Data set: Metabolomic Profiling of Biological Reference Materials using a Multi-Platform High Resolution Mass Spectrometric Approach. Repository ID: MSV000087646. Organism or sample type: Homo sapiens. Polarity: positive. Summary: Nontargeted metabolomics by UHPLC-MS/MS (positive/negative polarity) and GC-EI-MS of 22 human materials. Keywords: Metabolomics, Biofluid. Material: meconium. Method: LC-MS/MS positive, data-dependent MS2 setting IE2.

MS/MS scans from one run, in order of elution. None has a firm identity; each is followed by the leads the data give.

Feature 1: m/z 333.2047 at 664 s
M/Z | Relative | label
81.070 | 18 | C6H9+
107.085 | 19 | C8H11+
111.080 | 18 | C7H11O+
121.101 | 16 | C9H13+
133.101 | 16 | C10H13+
145.101 | 15 | C11H13+
147.117 | 17 | C11H15+
149.096 | 17 | C10H13O+
159.116 | 16 | C12H15+
163.111 | 14 | C11H15O+
173.132 | 16 | C13H17+
253.194 | 14 | C19H25+ (loss of CH4O4)
279.210 | 18 | 
297.185 | 31 | C20H25O2+ (loss of 2 H2O)
297.221 | 67 | 
315.195 | 52 | C20H27O3+ (loss of H2O)
315.231 | 40 | 
333.206 | 100 | C20H29O4+ (precursor)
Tentative composition C20H29O4+. (p = 0.86)

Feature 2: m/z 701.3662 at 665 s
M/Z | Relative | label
84.044 | 5 | C4H6NO+
126.022 | 2 | 
126.055 | 43 | C6H8NO2+
138.055 | 21 | C7H8NO2+
144.065 | 5 | C6H10NO3+
168.065 | 15 | C8H10NO3+
186.076 | 18 | C8H12NO4+
204.086 | 100 | C8H14NO5+
319.241 | 1 | 
337.252 | 4 | 
462.266 | 5 | C26H40NO4S+
Tentative composition C34H57N2O11S+. Likely class: Steroids and steroid derivatives. (p = 0.66)

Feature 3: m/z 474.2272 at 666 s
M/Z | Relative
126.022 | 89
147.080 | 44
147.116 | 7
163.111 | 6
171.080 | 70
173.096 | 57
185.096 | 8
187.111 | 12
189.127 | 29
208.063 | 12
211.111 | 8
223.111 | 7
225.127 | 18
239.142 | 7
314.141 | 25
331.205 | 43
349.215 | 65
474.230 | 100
Low-mass fragments fit 163.111 C11H15O+, 147.116 C11H15+. No confident formula. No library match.

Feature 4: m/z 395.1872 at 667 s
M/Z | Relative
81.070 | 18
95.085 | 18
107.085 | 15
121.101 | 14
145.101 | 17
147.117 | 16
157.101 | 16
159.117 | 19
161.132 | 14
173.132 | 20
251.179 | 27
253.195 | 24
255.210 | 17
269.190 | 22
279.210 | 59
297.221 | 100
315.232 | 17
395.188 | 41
Neutral losses: SO3 to 315.232. Candidate ion formulas, none certain: C21H31O5S+ (score 0.56, explains 88%). If C21H31O5S+: fragment formulas: 315.232 C21H31O2+, 297.221 C21H29O+, 269.190 C19H25O+, 255.210 C19H27+, 253.195 C19H25+, 251.179 C19H23+, 173.132 C13H17+, 161.132 C12H17+, 159.117 C12H15+, 157.101 C12H13+, 147.117 C11H15+, 145.101 C11H13+, 121.101 C9H13+, 107.085 C8H11+, 95.085 C7H11+, 81.070 C6H9+. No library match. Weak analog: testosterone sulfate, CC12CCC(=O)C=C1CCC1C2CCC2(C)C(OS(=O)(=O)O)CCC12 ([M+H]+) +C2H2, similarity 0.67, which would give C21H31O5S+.

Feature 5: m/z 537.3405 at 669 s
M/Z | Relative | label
83.049 | 61 | C5H7O+
95.049 | 44 | C6H7O+
107.085 | 48 | C8H11+
109.101 | 54 | C8H13+
121.101 | 43 | C9H13+
123.080 | 56 | C8H11O+
125.096 | 57 | C8H13O+
127.112 | 45 | C8H15O+
133.101 | 39 | C10H13+
137.096 | 62 | C9H13O+
143.107 | 39 | C8H15O2+
148.004 | 100 | 
149.096 | 63 | C10H13O+
155.107 | 45 | C9H15O2+
163.112 | 60 | C11H15O+
465.301 | 48 | C30H41O4+ (loss of H8O4)
483.311 | 85 | C30H43O5+ (loss of 3 H2O)
501.323 | 69 | 
Likely formula C30H48O8 ([M+H]+, ion C30H49O8+). (p = 0.84)

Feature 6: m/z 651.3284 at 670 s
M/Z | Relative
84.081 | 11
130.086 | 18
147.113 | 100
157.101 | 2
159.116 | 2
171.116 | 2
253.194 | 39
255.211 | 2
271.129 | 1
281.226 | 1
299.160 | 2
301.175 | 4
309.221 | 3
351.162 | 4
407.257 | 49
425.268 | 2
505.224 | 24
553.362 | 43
Low-mass fragments fit 147.113 C6H15N2O2+, 130.086 C6H12NO2+, 84.081 C5H10N+. No confident formula. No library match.

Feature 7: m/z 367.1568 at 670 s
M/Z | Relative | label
81.070 | 20 | C6H9+
95.085 | 13 | C7H11+
107.085 | 16 | C8H11+
109.101 | 12 | C8H13+
133.101 | 12 | C10H13+
145.101 | 12 | C11H13+
159.117 | 20 | C12H15+
161.132 | 15 | C12H17+
175.148 | 13 | C13H19+
187.111 | 13 | C13H15O+
193.016 | 12 | C6H9O5S+
241.194 | 25 | C18H25+
251.178 | 39 | 
269.189 | 61 | C19H25O+ (loss of H2O4S)
287.125 | 24 | 
287.200 | 51 | C19H27O2+ (loss of SO3)
349.215 | 28 | 
367.157 | 100 | C19H27O5S+ (precursor)
Likely formula C19H26O5S ([M+H]+, ion C19H27O5S+). (p = 0.77)

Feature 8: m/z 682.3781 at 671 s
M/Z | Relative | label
84.044 | 6 | C4H6NO+
126.055 | 50 | C6H8NO2+
138.055 | 27 | C7H8NO2+
144.065 | 6 | C6H10NO3+
168.065 | 18 | C8H10NO3+
186.076 | 20 | C8H12NO4+
204.086 | 100 | C8H14NO5+
Tentative composition C35H56NO12+. (p = 0.71)

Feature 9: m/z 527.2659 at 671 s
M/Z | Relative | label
81.070 | 10 | C6H9+
95.085 | 10 | C7H11+
107.085 | 11 | C8H11+
109.101 | 11 | C8H13+
141.091 | 15 | C8H13O2+
253.195 | 14 | C19H25+
269.190 | 13 | C19H25O+
287.200 | 100 | C19H27O2+
351.162 | 14 | C19H27O4S+
367.156 | 29 | C19H27O5S+
375.267 | 11 | 
381.278 | 30 | C26H37O2+
393.278 | 56 | 
399.289 | 32 | C26H39O3+
411.289 | 62 | 
429.299 | 66 | C27H41O4+ (loss of H2O4S)
509.261 | 11 | 
527.262 | 19 | C27H43O8S+ (precursor)
Tentative composition C27H43O8S+. (p = 0.81)

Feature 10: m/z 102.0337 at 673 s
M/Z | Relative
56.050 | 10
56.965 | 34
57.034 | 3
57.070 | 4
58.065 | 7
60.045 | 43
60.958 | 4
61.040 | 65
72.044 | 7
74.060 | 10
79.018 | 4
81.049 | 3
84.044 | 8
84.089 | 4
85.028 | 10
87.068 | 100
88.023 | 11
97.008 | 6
No confident formula. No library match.

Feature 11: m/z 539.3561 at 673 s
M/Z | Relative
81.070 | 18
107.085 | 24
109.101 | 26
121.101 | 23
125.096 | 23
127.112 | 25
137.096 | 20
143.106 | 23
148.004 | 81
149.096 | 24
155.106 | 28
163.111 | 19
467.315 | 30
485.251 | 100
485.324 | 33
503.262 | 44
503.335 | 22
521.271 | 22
Neutral losses: 2 H2O to 503.335, 3 H2O to 485.324. Low-mass fragments fit 163.111 C11H15O+, 155.106 C9H15O2+, 149.096 C10H13O+, 143.106 C8H15O2+, 137.096 C9H13O+, 127.112 C8H15O+, 125.096 C8H13O+, 121.101 C9H13+, 109.101 C8H13+, 107.085 C8H11+, 81.070 C6H9+. No confident formula. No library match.

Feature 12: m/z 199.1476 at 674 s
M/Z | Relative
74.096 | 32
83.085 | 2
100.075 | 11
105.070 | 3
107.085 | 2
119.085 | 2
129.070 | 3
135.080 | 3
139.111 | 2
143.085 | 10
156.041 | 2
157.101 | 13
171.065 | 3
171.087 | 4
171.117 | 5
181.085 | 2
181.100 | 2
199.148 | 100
Tentative composition C15H19+.

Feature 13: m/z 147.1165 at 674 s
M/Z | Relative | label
55.054 | 4 | C4H7+ (loss of C7H8)
79.054 | 3 | C6H7+ (loss of C5H8)
84.081 | 5 | 
91.054 | 24 | C7H7+ (loss of C4H8)
105.070 | 37 | C8H9+ (loss of C3H6)
117.070 | 3 | C9H9+ (loss of C2H6)
118.065 | 2 | 
119.049 | 5 | 
119.068 | 15 | 
119.085 | 46 | C9H11+ (loss of C2H4)
123.964 | 9 | 
124.015 | 19 | 
129.069 | 5 | 
130.086 | 3 | 
132.057 | 2 | 
142.025 | 2 | 
145.101 | 3 | 
147.117 | 100 | C11H15+ (precursor)
Composition C11H15+; not identified further. This scan alone may not settle the call. (p = 0.98)

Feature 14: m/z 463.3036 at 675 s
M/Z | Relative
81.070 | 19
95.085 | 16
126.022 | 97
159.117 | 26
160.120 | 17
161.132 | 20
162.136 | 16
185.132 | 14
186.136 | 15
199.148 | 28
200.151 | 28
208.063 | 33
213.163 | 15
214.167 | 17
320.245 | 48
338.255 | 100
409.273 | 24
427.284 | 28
Neutral losses: 2 H2O to 427.284, 3 H2O to 409.273. Low-mass fragments fit 161.132 C12H17+, 159.117 C12H15+, 95.085 C7H11+, 81.070 C6H9+. No confident formula. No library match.

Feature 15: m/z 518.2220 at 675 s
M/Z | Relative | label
81.070 | 40 | C6H9+
93.070 | 44 | C7H9+
95.085 | 41 | C7H11+
107.085 | 42 | C8H11+
109.101 | 41 | C8H13+
119.085 | 45 | C9H11+
121.101 | 44 | C9H13+
122.027 | 100 | 
127.112 | 57 | C8H15O+
133.101 | 74 | C10H13+
137.096 | 52 | C9H13O+
155.106 | 47 | C9H15O2+
162.022 | 54 | 
299.236 | 45 | C21H31O+
303.231 | 46 | C20H31O2+
343.226 | 46 | C22H31O3+
482.249 | 38 | 
500.261 | 70 | 
Tentative composition C23H36NO12+. This spectrum alone may not be enough to confirm it. (p = 0.61)

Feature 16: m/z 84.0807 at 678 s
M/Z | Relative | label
56.050 | 100 | C3H6N+ (loss of C2H4)
57.946 | 8 | 
84.081 | 40 | C5H10N+ (precursor)
Composition C5H10N+; not identified further. This scan alone may not settle the call. (p = 0.98)

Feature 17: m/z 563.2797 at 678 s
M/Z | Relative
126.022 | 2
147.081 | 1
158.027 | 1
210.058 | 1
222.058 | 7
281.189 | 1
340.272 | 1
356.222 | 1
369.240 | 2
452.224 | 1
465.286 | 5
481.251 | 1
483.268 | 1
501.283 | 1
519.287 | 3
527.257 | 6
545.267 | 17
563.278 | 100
Candidate ion formulas, none certain: C26H45N4NaO4PS+ (score 0.14, explains 100%). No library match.

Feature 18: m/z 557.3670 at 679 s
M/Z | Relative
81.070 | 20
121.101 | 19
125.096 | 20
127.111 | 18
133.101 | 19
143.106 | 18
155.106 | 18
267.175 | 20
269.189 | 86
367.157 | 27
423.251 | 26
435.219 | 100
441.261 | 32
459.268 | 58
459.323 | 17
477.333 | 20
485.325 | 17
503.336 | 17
Neutral losses: 3 H2O to 503.336. Low-mass fragments fit 155.106 C9H15O2+, 143.106 C8H15O2+, 133.101 C10H13+, 127.111 C8H15O+, 125.096 C8H13O+, 121.101 C9H13+, 81.070 C6H9+. No confident formula. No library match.

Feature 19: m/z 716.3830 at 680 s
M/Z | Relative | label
60.045 | 9 | C2H6NO+
84.044 | 5 | C4H6NO+
96.044 | 3 | 
97.028 | 2 | 
98.060 | 3 | 
108.044 | 2 | 
126.055 | 43 | C6H8NO2+
127.039 | 2 | 
138.055 | 23 | C7H8NO2+
144.065 | 28 | C6H10NO3+
168.065 | 13 | C8H10NO3+
186.076 | 65 | C8H12NO4+
204.086 | 100 | C8H14NO5+
283.242 | 2 | 
Tentative composition C35H58NO14+. (p = 0.74)

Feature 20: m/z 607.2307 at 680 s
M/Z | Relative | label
84.044 | 11 | C4H6NO+
89.060 | 4 | C4H9O2+
98.060 | 2 | 
109.101 | 2 | 
126.055 | 76 | C6H8NO2+
133.086 | 2 | 
138.055 | 50 | C7H8NO2+
144.066 | 9 | C6H10NO3+
168.065 | 32 | C8H10NO3+
186.076 | 33 | C8H12NO4+
204.086 | 100 | C8H14NO5+
205.122 | 2 | 
245.048 | 3 | 
285.079 | 4 | 
340.136 | 2 | 
358.146 | 6 | C20H24NO3S+
386.141 | 5 | C21H24NO4S+
404.152 | 24 | C21H26NO5S+
Likely formula C29H38N2O10S ([M+H]+, ion C29H39N2O10S+). Likely class: Organooxygen compounds. (p = 0.74)

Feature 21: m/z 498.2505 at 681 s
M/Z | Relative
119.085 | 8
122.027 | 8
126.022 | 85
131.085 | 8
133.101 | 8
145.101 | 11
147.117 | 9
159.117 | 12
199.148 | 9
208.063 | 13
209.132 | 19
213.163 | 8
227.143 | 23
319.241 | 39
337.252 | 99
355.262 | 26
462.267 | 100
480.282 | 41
Low-mass fragments fit 159.117 C12H15+, 147.117 C11H15+, 145.101 C11H13+, 133.101 C10H13+, 131.085 C10H11+, 119.085 C9H11+. No confident formula. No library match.

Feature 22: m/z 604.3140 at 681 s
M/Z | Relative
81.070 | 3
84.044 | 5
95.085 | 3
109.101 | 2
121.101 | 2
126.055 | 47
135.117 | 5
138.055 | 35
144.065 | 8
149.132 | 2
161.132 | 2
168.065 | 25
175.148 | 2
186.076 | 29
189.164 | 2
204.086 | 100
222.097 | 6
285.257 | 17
Candidate ion formulas, none certain: C29H50NO10S+ (score 0.70, explains 100%). If C29H50NO10S+: main product ions: 285.257 C21H33+, 222.097 C8H16NO6+, 204.086 C8H14NO5+, 186.076 C8H12NO4+, 168.065 C8H10NO3+, 144.065 C6H10NO3+, 138.055 C7H8NO2+, 135.117 C10H15+, 126.055 C6H8NO2+, 84.044 C4H6NO+. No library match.

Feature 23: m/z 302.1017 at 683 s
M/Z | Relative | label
136.076 | 3 | 
162.055 | 3 | 
188.070 | 2 | 
214.086 | 7 | C13H12NO2+ (loss of C3H4O3)
227.077 | 4 | 
228.067 | 2 | 
228.101 | 10 | C14H14NO2+ (loss of C2H2O3)
230.100 | 6 | 
241.096 | 6 | 
242.080 | 5 | 
242.100 | 30 | 
255.113 | 3 | 
256.096 | 100 | C15H14NO3+ (loss of CH2O2)
256.117 | 23 | 
274.106 | 4 | C15H16NO4+ (loss of CO)
284.087 | 9 | 
284.116 | 31 | 
302.100 | 82 | C16H16NO5+ (precursor)
Likely formula C16H15NO5 ([M+H]+, ion C16H16NO5+). (p = 0.85)

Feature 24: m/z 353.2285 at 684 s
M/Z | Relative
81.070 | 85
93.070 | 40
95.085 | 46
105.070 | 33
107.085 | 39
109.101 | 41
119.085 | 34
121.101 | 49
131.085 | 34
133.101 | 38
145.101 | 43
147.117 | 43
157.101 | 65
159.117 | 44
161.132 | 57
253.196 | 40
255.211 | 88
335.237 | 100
Low-mass fragments fit 161.132 C12H17+, 159.117 C12H15+, 157.101 C12H13+, 147.117 C11H15+, 145.101 C11H13+, 133.101 C10H13+, 131.085 C10H11+, 121.101 C9H13+, 119.085 C9H11+, 109.101 C8H13+, 107.085 C8H11+, 105.070 C8H9+, 95.085 C7H11+, 93.070 C7H9+, 81.070 C6H9+. No confident formula. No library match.

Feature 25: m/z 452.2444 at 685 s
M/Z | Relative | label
121.101 | 9 | C9H13+
122.027 | 96 | C3H8NO2S+
145.101 | 8 | C11H13+
149.132 | 10 | C11H17+
159.117 | 9 | C12H15+
161.132 | 13 | C12H17+
213.163 | 6 | C16H21+
251.179 | 9 | C19H23+
253.194 | 10 | C19H25+
255.210 | 12 | C19H27+
267.210 | 7 | C20H27+
277.194 | 18 | C21H25+
295.205 | 75 | C21H27O+
313.215 | 84 | C21H29O2+
331.226 | 100 | C21H31O3+
434.235 | 7 | C24H36NO4S+ (loss of H2O)
435.219 | 65 | C24H35O5S+ (loss of NH3)
452.248 | 60 | C24H38NO5S+ (precursor)
Likely formula C24H37NO5S ([M+H]+, ion C24H38NO5S+). (p = 0.76).
Possible structures for C24H37NO5S [M+H]+ (probability): CC12CCC(O)CC1=CCC1C2CCC2(C)C1CC(SCC(N)C(=O)O)C2C(=O)CO (in silico), p=0.10; none of these, p=0.90
